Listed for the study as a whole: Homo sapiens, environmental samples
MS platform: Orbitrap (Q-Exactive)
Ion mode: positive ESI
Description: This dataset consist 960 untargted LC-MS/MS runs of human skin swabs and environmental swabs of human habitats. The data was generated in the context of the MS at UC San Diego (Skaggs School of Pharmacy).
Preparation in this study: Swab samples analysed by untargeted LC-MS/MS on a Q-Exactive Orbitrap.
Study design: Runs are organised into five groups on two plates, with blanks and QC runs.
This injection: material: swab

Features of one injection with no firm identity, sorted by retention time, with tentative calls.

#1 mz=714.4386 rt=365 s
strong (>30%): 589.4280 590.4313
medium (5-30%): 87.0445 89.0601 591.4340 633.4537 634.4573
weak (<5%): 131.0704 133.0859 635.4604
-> Small ions: 89.0601 C4H9O2+, 87.0445 C4H7O2+.

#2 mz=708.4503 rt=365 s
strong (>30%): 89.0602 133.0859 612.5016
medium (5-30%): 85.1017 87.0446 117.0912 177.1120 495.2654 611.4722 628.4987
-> Small ions: 133.0859 C6H13O3+, 117.0912 C6H13O2+, 89.0602 C4H9O2+, 87.0446 C4H7O2+, 85.1017 C6H13+. Commonly read as 133.0859 (polyethylene glycol unit), 89.0602 (polyethylene glycol unit), though other structures fit.

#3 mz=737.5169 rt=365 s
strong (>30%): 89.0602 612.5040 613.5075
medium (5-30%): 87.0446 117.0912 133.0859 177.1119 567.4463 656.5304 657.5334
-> Small ions: 133.0859 C6H13O3+, 117.0912 C6H13O2+, 89.0602 C4H9O2+, 87.0446 C4H7O2+. Commonly read as 133.0859 (polyethylene glycol unit), 89.0602 (polyethylene glycol unit), though other structures fit.

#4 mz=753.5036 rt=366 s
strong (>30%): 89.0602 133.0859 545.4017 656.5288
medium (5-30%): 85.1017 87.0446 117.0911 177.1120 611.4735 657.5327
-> Small ions: 133.0859 C6H13O3+, 117.0911 C6H13O2+, 89.0602 C4H9O2+, 87.0446 C4H7O2+, 85.1017 C6H13+. Commonly read as 133.0859 (polyethylene glycol unit), 89.0602 (polyethylene glycol unit), though other structures fit.

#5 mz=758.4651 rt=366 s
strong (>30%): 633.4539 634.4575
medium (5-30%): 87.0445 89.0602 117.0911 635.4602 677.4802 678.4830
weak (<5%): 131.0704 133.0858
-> Small ions: 117.0911 C6H13O2+, 89.0602 C4H9O2+, 87.0445 C4H7O2+.

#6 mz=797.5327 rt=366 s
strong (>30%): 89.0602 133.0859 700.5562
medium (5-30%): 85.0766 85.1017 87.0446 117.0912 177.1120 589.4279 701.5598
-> Small ions: 133.0859 C6H13O3+, 117.0912 C6H13O2+, 89.0602 C4H9O2+, 87.0446 C4H7O2+, 85.1017 C6H13+, 85.0766 C4H9N2+. Commonly read as 133.0859 (polyethylene glycol unit), 89.0602 (polyethylene glycol unit), though other structures fit.

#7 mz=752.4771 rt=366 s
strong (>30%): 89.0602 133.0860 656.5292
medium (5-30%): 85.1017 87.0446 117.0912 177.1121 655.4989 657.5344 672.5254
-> Tentatively CCCCCCCCCCCCCCOCCOCCOCCOCCOCCOCCOCCOCCOCCOCCOS(=O)(=O)O or a related isomer (C34H70O14S, [M+NH4]+).
Peaks:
655.4989 = C34H71O11+ (H3NO3S lost)
177.1121 = C8H17O4+
133.0860 = C6H13O3+
117.0912 = C6H13O2+
89.0602 = C4H9O2+
87.0446 = C4H7O2+
85.1017 = C6H13+
Possible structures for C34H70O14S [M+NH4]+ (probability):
CCCCCCCCCCCCCCOCCOCCOCCOCCOCCOCCOCCOCCOCCOCCOS(=O)(=O)O, p=0.54
other, p=0.46

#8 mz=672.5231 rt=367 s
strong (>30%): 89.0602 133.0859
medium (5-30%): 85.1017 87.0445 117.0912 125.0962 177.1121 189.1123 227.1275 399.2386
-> Tentatively CCCCCCCCCCCCCCOCCOCCOCCOCCOCCOCCOCCOCCOCCOCCO or a related isomer (C34H70O11, [M+NH4]+). A better scan would help confirm this.
Peaks:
227.1275 = C12H19O4+
189.1123 = C9H17O4+
177.1121 = C8H17O4+
133.0859 = C6H13O3+
125.0962 = C8H13O+
117.0912 = C6H13O2+
89.0602 = C4H9O2+
87.0445 = C4H7O2+
85.1017 = C6H13+
Possible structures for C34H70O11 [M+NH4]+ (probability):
CCCCCCCCCCCCCCOCCOCCOCCOCCOCCOCCOCCOCCOCCOCCO, p=0.31
other, p=0.69

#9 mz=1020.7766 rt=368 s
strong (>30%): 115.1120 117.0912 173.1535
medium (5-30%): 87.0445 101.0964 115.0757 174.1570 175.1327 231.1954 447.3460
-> Best ion formula, uncertain: C52H110NO17+.
Peaks:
447.3460 = C28H47O4+
231.1954 = C13H27O3+
175.1327 = C9H19O3+
173.1535 = C10H21O2+
117.0912 = C6H13O2+
115.1120 = C7H15O+
115.0757 = C6H11O2+
101.0964 = C6H13O+
87.0445 = C4H7O2+
Possible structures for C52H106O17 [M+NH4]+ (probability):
CCCCOCC(C)OCC(C)OCC(C)OCC(C)OCC(C)OCC(C)OCC(C)OCC(C)OCC(C)OCC(C)OCC(C)OCC(C)OCC(C)OCC(C)OCC(C)OCC(C)O, p=0.48
other, p=0.52

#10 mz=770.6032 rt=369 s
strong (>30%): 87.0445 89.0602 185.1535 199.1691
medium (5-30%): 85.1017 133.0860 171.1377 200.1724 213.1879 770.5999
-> Best ion formula, uncertain: C42H86NNaO7P+. The call may need more than this one scan.
Peaks:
770.5999 = C42H86NNaO7P+ (precursor)
199.1691 = C12H23O2+
185.1535 = C11H21O2+
171.1377 = C10H19O2+
87.0445 = C4H7O2+
85.1017 = C6H13+

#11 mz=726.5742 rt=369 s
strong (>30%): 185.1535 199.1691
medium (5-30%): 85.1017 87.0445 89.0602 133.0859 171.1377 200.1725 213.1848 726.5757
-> Tentatively CCCCCCCCCCOCCOCCOCCOCCOCCOCCOCCOCCOCCOC(=O)CCCCCCCCC or a related isomer (C38H76O11, [M+NH4]+).
Peaks:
726.5757 = C38H80NO11+ (precursor)
213.1848 = C13H25O2+
199.1691 = C12H23O2+
185.1535 = C11H21O2+
171.1377 = C10H19O2+
87.0445 = C4H7O2+
85.1017 = C6H13+
Possible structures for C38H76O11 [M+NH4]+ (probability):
CCCCCCCCCCOCCOCCOCCOCCOCCOCCOCCOCCOCCOC(=O)CCCCCCCCC, p=0.60
other, p=0.40

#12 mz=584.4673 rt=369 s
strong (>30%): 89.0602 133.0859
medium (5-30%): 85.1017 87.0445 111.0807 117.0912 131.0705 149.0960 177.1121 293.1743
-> Small ions: 149.0960 C10H13O+, 133.0859 C6H13O3+, 131.0705 C6H11O3+, 117.0912 C6H13O2+, 111.0807 C7H11O+, 89.0602 C4H9O2+, 87.0445 C4H7O2+, 85.1017 C6H13+. Commonly read as 133.0859 (polyethylene glycol unit), 89.0602 (polyethylene glycol unit), though other structures fit.

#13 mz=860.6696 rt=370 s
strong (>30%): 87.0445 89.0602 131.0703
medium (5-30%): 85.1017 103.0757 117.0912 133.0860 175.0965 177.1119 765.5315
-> Best ion formula, uncertain: C44H94NO14+. A better scan would help confirm this.
Peaks:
177.1119 = C8H17O4+
175.0965 = C8H15O4+
133.0860 = C6H13O3+
131.0703 = C6H11O3+
117.0912 = C6H13O2+
103.0757 = C5H11O2+
89.0602 = C4H9O2+
87.0445 = C4H7O2+
85.1017 = C6H13+

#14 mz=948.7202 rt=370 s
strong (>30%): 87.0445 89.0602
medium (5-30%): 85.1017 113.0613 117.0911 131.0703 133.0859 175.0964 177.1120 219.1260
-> Small ions: 133.0859 C6H13O3+, 131.0703 C6H11O3+, 117.0911 C6H13O2+, 89.0602 C4H9O2+, 87.0445 C4H7O2+, 85.1017 C6H13+. Commonly read as 89.0602 (polyethylene glycol unit), though other structures fit.

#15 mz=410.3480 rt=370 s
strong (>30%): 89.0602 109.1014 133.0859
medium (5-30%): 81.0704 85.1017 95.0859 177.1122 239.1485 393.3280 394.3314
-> Tentatively 2-[2-[2-[2-(2-undecoxyethoxy)ethoxy]ethoxy]ethoxy]ethanol, CCCCCCCCCCCOCCOCCOCCOCCOCCO or a related isomer (C21H44O6, [M+NH4]+). Class: Organooxygen compounds.
Peaks:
239.1485 = C10H23O6+
109.1014 = C8H13+
95.0859 = C7H11+
85.1017 = C6H13+
81.0704 = C6H9+
Possible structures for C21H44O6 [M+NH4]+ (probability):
2-[2-[2-[2-(2-undecoxyethoxy)ethoxy]ethoxy]ethoxy]ethanol, CCCCCCCCCCCOCCOCCOCCOCCOCCO, p=0.53
CC(C)CCCCCCCCOCCOCCOCCOCCOCCO, p=0.03
other, p=0.44

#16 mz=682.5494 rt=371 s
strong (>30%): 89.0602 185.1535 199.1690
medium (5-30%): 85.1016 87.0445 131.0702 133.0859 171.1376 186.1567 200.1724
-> Small ions: 133.0859 C6H13O3+, 131.0702 C6H11O3+, 89.0602 C4H9O2+, 87.0445 C4H7O2+, 85.1016 C6H13+. Commonly read as 89.0602 (polyethylene glycol unit), though other structures fit.

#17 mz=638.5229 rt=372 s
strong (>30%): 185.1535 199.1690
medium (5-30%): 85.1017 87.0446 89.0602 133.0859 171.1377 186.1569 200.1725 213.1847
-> Small ions: 133.0859 C6H13O3+, 89.0602 C4H9O2+, 87.0446 C4H7O2+, 85.1017 C6H13+. Commonly read as 89.0602 (polyethylene glycol unit), though other structures fit.

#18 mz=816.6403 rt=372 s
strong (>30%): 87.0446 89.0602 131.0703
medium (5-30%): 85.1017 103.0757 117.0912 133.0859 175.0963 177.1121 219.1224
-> Best ion formula, uncertain: C42H90NO13+. A better scan would help confirm this.
Peaks:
219.1224 = C10H19O5+
177.1121 = C8H17O4+
175.0963 = C8H15O4+
133.0859 = C6H13O3+
131.0703 = C6H11O3+
117.0912 = C6H13O2+
103.0757 = C5H11O2+
89.0602 = C4H9O2+
87.0446 = C4H7O2+
85.1017 = C6H13+

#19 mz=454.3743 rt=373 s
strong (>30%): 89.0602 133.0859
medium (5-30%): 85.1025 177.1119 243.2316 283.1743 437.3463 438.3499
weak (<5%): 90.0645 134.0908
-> Tentatively CCCCCCCCCCCOCCOCCOCCOCCOCCOCCO or a related isomer (C23H48O7, [M+NH4]+). Class: Organooxygen compounds.
Peaks:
437.3463 = C23H49O7+ (NH3 lost)
283.1743 = C12H27O7+
243.2316 = C15H31O2+
177.1119 = C8H17O4+
133.0859 = C6H13O3+
89.0602 = C4H9O2+
Possible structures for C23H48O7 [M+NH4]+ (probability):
CCCCCCCCCCCOCCOCCOCCOCCOCCOCCO, p=0.66
other, p=0.34

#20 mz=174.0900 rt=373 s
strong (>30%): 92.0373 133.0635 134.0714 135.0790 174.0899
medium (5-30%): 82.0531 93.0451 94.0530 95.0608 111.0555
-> Small ions: 134.0714 C7H8N3+, 95.0608 C5H7N2+.

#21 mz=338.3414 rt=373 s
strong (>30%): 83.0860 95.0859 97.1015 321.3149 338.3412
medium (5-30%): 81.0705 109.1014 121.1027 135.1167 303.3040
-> Likely formula C22H43NO ([M+H]+, ion C22H44NO+).
Peaks:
338.3412 = C22H44NO+ (precursor)
321.3149 = C22H41O+ (NH3 lost)
303.3040 = C22H39+ (H2O + NH3 lost)
135.1167 = C10H15+
109.1014 = C8H13+
97.1015 = C7H13+
95.0859 = C7H11+
83.0860 = C6H11+
81.0705 = C6H9+

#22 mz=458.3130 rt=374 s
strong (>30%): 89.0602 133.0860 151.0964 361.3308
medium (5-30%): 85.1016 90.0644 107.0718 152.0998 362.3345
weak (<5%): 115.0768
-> [M+NH4]+ of C21H44O7S; probably 2-[2-(2-pentadecoxyethoxy)ethoxy]ethyl hydrogen sulfate, CCCCCCCCCCCCCCCOCCOCCOCCOS(=O)(=O)O or a near isomer. Class: Organic sulfuric acids and derivatives.
Peaks:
361.3308 = C21H45O4+ (H3NO3S lost)
151.0964 = C6H15O4+
133.0860 = C6H13O3+
89.0602 = C4H9O2+
85.1016 = C6H13+
Possible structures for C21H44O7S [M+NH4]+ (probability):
2-[2-(2-pentadecoxyethoxy)ethoxy]ethyl hydrogen sulfate, CCCCCCCCCCCCCCCOCCOCCOCCOS(=O)(=O)O, p=0.71
other, p=0.29

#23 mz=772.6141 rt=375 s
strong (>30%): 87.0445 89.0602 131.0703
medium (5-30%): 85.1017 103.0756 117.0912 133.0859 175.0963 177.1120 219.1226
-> Tentatively CCCCCCCCCCCCCCCCCCOCCOCCOCCOCCOCCOCCOCCOCCOCCOCCOCCO or a related isomer (C40H82O12, [M+NH4]+). Class: Organooxygen compounds. A better scan would help confirm this.
Peaks:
219.1226 = C10H19O5+
177.1120 = C8H17O4+
175.0963 = C8H15O4+
133.0859 = C6H13O3+
131.0703 = C6H11O3+
117.0912 = C6H13O2+
103.0756 = C5H11O2+
89.0602 = C4H9O2+
87.0445 = C4H7O2+
85.1017 = C6H13+

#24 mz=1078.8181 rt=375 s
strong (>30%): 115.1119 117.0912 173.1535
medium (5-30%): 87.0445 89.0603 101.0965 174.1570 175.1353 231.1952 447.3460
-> Small ions: 173.1535 C10H21O2+, 117.0912 C6H13O2+, 115.1119 C7H15O+, 101.0965 C6H13O+, 89.0603 C4H9O2+, 87.0445 C4H7O2+.

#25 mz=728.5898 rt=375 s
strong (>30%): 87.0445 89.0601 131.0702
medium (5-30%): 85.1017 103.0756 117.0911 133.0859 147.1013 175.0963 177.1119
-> Likely formula C38H78O11 ([M+NH4]+, ion C38H82NO11+). Class: Organooxygen compounds. A better scan would help confirm this.
Peaks:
175.0963 = C8H15O4+
147.1013 = C7H15O3+
131.0702 = C6H11O3+
117.0911 = C6H13O2+
103.0756 = C5H11O2+
87.0445 = C4H7O2+
85.1017 = C6H13+
Possible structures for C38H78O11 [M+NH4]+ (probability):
CCCCCCCCOC(C)COC(C)COC(C)COC(C)COC(C)COC(C)COC(C)COC(C)COC(C)COC(C)CO, p=0.12
CCCCCCCCOCC(C)OCC(C)OCC(C)OCC(C)OCC(C)OCC(C)OCC(C)OCC(C)OCC(C)OCC(C)O (in silico), p=0.10
other, p=0.78

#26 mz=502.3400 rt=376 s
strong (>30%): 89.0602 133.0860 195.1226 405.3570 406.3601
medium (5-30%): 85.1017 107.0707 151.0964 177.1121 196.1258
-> Tentatively CCCCCCCCCCCCCCCOCCOCCOCCOCCOS(=O)(=O)O or a related isomer (C23H48O8S, [M+NH4]+). Class: Organic sulfuric acids and derivatives.
Peaks:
405.3570 = C23H49O5+ (H3NO3S lost)
195.1226 = C8H19O5+
177.1121 = C8H17O4+
151.0964 = C6H15O4+
133.0860 = C6H13O3+
107.0707 = C4H11O3+
89.0602 = C4H9O2+
85.1017 = C6H13+
Possible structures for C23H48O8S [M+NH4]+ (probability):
CCCCCCCCCCCCCCCOCCOCCOCCOCCOS(=O)(=O)O, p=0.65
other, p=0.35

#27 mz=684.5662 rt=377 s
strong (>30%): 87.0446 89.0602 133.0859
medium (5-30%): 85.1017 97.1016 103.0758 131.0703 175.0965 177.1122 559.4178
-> Small ions: 133.0859 C6H13O3+, 131.0703 C6H11O3+, 103.0758 C5H11O2+, 97.1016 C7H13+, 89.0602 C4H9O2+, 87.0446 C4H7O2+, 85.1017 C6H13+. Commonly read as 133.0859 (polyethylene glycol unit), 89.0602 (polyethylene glycol unit), though other structures fit.

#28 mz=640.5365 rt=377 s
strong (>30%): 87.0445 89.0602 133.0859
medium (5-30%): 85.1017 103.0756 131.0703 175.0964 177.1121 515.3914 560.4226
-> Tentatively CCCCCCCCCCCCCCCCCCOCCOCCOCCOCCOCCOCCOCCOCCO or a related isomer (C34H70O9, [M+NH4]+). Class: Organooxygen compounds.
Peaks:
175.0964 = C8H15O4+
131.0703 = C6H11O3+
103.0756 = C5H11O2+
87.0445 = C4H7O2+
85.1017 = C6H13+
Possible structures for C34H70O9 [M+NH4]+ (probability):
CCCCCCCCCCCCCCCCCCOCCOCCOCCOCCOCCOCCOCCOCCO, p=0.59
other, p=0.41

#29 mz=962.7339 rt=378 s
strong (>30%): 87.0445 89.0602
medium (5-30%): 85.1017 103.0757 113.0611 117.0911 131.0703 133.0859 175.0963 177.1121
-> Best ion formula, uncertain: C49H104NO16+. A better scan would help confirm this.
Peaks:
177.1121 = C8H17O4+
175.0963 = C8H15O4+
133.0859 = C6H13O3+
131.0703 = C6H11O3+
117.0911 = C6H13O2+
103.0757 = C5H11O2+
89.0602 = C4H9O2+
87.0445 = C4H7O2+
85.1017 = C6H13+

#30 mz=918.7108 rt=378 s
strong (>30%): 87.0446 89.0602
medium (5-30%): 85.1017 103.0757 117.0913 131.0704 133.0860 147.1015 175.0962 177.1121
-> Small ions: 147.1015 C7H15O3+, 133.0860 C6H13O3+, 131.0704 C6H11O3+, 117.0913 C6H13O2+, 103.0757 C5H11O2+, 89.0602 C4H9O2+, 87.0446 C4H7O2+, 85.1017 C6H13+. Commonly read as 133.0860 (polyethylene glycol unit), 89.0602 (polyethylene glycol unit), though other structures fit.

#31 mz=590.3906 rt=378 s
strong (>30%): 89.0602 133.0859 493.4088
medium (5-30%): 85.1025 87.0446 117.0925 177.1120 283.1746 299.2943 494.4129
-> Best ion formula, uncertain: C27H60NO10S+.
Peaks:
493.4088 = C27H57O7+ (H3NO3S lost)
299.2943 = C19H39O2+
283.1746 = C12H27O7+
177.1120 = C8H17O4+
133.0859 = C6H13O3+
89.0602 = C4H9O2+
87.0446 = C4H7O2+
Possible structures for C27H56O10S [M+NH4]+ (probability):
CCCCCCCCCCCCCCCOCCOCCOCCOCCOCCOCCOS(=O)(=O)O, p=0.49
other, p=0.51

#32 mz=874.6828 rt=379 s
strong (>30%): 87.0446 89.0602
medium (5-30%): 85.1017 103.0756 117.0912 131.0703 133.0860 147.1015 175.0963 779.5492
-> Likely formula C45H92O14 ([M+NH4]+, ion C45H96NO14+). A better scan would help confirm this.
Peaks:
175.0963 = C8H15O4+
147.1015 = C7H15O3+
133.0860 = C6H13O3+
131.0703 = C6H11O3+
117.0912 = C6H13O2+
103.0756 = C5H11O2+
89.0602 = C4H9O2+
87.0446 = C4H7O2+
85.1017 = C6H13+

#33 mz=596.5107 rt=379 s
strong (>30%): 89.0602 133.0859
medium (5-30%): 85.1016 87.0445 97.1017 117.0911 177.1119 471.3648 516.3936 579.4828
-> Tentatively CCCCCCCCCCCCCCCCCCOCCOCCOCCOCCOCCOCCOCCO or a related isomer (C32H66O8, [M+NH4]+). Class: Organooxygen compounds.
Peaks:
579.4828 = C32H67O8+ (NH3 lost)
117.0911 = C6H13O2+
97.1017 = C7H13+
87.0445 = C4H7O2+
85.1016 = C6H13+
Possible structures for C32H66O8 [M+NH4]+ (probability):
CCCCCCCCCCCCCCCCCCOCCOCCOCCOCCOCCOCCOCCO, p=0.66
other, p=0.34

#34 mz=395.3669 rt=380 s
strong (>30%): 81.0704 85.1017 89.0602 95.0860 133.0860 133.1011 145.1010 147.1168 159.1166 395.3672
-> Likely formula C29H50O2 ([M+H-2H2O]+, ion C29H47+). Class: Steroids and steroid derivatives.
Peaks:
395.3672 = C29H47+ (precursor)
159.1166 = C12H15+
147.1168 = C11H15+
145.1010 = C11H13+
133.1011 = C10H13+
95.0860 = C7H11+
85.1017 = C6H13+
81.0704 = C6H9+
